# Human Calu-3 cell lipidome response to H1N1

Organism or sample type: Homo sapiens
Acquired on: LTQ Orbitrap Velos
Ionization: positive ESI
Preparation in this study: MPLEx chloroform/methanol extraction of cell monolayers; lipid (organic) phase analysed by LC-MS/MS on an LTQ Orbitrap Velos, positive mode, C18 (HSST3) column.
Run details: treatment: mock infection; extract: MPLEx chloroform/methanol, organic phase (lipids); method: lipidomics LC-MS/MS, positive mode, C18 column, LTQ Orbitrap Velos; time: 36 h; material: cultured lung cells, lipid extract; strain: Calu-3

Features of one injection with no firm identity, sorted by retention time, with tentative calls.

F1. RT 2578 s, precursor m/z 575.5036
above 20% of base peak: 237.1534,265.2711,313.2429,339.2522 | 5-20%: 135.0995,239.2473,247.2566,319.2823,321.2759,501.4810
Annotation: The ion is C37H67O4+. A better scan would help confirm this.

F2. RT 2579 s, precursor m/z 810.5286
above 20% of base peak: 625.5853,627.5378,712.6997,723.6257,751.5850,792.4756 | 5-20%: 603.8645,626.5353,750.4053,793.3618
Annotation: Tentative composition C44H77NO10P+.

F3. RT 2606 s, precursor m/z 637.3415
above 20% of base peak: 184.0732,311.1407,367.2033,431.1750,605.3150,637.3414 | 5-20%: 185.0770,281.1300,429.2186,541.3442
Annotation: Mass differences fit CH4O to 605.3150.

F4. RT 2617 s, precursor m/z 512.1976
above 20% of base peak: 138.0550 [C7H8NO2+],168.0655 [C8H10NO3+],186.0760 [C8H12NO4+],204.0864 [C8H14NO5+] | 5-20%: 126.0550 [C6H8NO2+],144.0656 [C6H10NO3+] | below 5%: 96.0446,98.0602,366.1391
Annotation: [M+H-H2O]+ of C20H35NO15; a weak lead is globo-H, CC(=O)NC1C(O)OC(CO)C(O)C1OC1OC(CO)C(O)C(O)C1OC1OC(C)C(O)C(O)C1O or something close to it. Class: Organooxygen compounds.
Ranked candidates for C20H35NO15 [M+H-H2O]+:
- globo-H, CC(=O)NC1C(O)OC(CO)C(O)C1OC1OC(CO)C(O)C(O)C1OC1OC(C)C(O)C(O)C1O, p=0.31
- Glycan Le-X Trisaccharide, CC(=O)NC1C(O)OC(CO)C(OC2OC(CO)C(O)C(O)C2O)C1OC1OC(C)C(O)C(O)C1O, p=0.08
- Glycan Le-A Trisaccharide, CC(=O)NC1C(O)OC(CO)C(OC2OC(C)C(O)C(O)C2O)C1OC1OC(CO)C(O)C(O)C1O, p=0.06
- something else, p=0.55

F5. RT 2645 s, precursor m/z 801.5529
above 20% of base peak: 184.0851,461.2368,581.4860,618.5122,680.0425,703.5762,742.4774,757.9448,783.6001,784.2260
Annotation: Mass differences fit C3H9N to 742.4774, H3PO4 to 703.5762.

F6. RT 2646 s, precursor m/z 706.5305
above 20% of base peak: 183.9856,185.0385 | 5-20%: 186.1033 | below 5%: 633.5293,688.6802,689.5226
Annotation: Tentative composition C38H75NO8P+. What was isolated is the M+2 isotope of that ion.

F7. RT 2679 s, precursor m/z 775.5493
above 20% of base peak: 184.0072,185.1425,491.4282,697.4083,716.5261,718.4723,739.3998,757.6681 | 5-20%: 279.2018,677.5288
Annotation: Tentative composition C42H80O10P+. This ion alone may not settle the call.

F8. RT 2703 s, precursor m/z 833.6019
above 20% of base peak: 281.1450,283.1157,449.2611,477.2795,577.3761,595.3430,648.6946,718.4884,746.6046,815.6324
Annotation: Tentative composition C44H86N2O10P+. This ion alone may not settle the call.
